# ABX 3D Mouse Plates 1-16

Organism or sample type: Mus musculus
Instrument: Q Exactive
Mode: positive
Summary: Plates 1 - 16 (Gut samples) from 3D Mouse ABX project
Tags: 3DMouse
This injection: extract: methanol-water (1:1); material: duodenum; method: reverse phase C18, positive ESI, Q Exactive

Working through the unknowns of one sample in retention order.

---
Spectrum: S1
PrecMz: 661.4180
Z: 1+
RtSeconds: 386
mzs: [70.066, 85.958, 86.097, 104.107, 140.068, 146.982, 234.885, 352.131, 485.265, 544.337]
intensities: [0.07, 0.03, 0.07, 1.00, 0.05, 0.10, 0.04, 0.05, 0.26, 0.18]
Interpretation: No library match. No confident formula. Small ions: 104.107 C5H14NO+, 86.097 C5H12N+, 70.066 C4H8N+.

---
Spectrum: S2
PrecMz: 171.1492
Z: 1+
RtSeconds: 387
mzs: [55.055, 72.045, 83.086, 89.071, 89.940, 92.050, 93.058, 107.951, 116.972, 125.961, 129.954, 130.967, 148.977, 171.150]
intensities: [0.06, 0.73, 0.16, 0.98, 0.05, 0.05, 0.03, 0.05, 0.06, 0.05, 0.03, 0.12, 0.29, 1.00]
assignment: ["C4H7+", "C3H6NO+ (loss of C6H13N)", "C6H11+ (loss of C3H8N2O)", "C3H9N2O+ (loss of C6H10)", null, "C6H6N+ (loss of C3H13NO)", null, null, null, null, null, null, null, "C9H19N2O+ precursor"]
Interpretation: Tentatively 3-Cyclohexyl-1,1-dimethylurea, CN(C)C(=O)NC1CCCCC1 (C9H18N2O, [M+H]+).
Chance of each structure for C9H18N2O [M+H]+: 3-Cyclohexyl-1,1-dimethylurea, CN(C)C(=O)NC1CCCCC1: 58%; none of these: 42%

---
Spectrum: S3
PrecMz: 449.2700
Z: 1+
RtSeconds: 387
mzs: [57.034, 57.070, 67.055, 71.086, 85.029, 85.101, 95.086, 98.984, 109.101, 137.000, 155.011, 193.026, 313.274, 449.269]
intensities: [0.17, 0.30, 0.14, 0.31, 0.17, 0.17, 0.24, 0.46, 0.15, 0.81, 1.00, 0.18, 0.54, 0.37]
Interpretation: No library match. No confident formula. Small ions: 109.101 C8H13+, 95.086 C7H11+, 85.101 C6H13+, 85.029 C4H5O2+, 71.086 C5H11+, 67.055 C5H7+, 57.070 C4H9+, 57.034 C3H5O+.

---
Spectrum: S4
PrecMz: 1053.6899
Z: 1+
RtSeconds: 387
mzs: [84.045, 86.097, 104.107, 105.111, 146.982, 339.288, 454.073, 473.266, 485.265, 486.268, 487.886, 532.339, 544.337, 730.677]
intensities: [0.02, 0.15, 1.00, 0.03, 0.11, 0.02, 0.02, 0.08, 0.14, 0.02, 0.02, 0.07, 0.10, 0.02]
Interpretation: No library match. No confident formula. Small ions: 104.107 C5H14NO+, 86.097 C5H12N+.

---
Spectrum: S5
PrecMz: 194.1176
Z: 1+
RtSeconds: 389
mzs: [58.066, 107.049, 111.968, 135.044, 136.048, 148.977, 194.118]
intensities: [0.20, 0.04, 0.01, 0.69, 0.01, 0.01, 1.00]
assignment: ["C3H8N+", "C7H7O+ (loss of C4H9NO)", null, "C8H7O2+ (loss of C3H9N)", null, null, "C11H16NO2+ precursor"]
Interpretation: Tentatively (4-carboxyphenyl)methyl-trimethylazanium, C[N+](C)(C)Cc1ccc(C(=O)O)cc1 (C11H16NO2, [M]+).
Chance of each structure for C11H16NO2 [M]+: (4-carboxyphenyl)methyl-trimethylazanium, C[N+](C)(C)Cc1ccc(C(=O)O)cc1: 58%; (3-carboxyphenyl)methyl-trimethylazanium, C[N+](C)(C)Cc1cccc(C(=O)O)c1: 6%; none of these: 36%

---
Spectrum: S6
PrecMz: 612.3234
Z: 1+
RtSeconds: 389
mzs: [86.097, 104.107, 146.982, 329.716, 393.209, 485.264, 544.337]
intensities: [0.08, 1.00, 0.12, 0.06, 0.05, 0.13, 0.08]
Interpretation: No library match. No confident formula. Small ions: 104.107 C5H14NO+, 86.097 C5H12N+.

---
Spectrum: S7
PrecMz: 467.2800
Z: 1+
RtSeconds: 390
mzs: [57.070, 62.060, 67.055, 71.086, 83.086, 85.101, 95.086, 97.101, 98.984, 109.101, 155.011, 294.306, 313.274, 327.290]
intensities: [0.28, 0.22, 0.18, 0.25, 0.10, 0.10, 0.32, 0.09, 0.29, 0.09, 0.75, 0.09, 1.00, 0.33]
assignment: ["C4H9+", null, "C5H7+", "C5H11+", "C6H11+", "C6H13+", "C7H11+", "C7H13+", "H4O4P+", "C8H13+", "C3H8O5P+", null, "C19H37O3+", "C20H39O3+"]
Interpretation: Best ion formula, uncertain: C22H44O8P+.

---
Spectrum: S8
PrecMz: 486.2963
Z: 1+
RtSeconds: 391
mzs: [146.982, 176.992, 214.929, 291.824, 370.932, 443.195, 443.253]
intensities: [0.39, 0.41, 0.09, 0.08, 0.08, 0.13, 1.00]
assignment: ["C2H5NaO4P+", "C3H7NaO5P+", null, null, null, null, "C21H41NaO6P+ (loss of C2H5N)"]
Interpretation: Tentatively the lipid LPE O-18:2 (C23H46NO6P, [M+Na]+). A better scan would help confirm this.
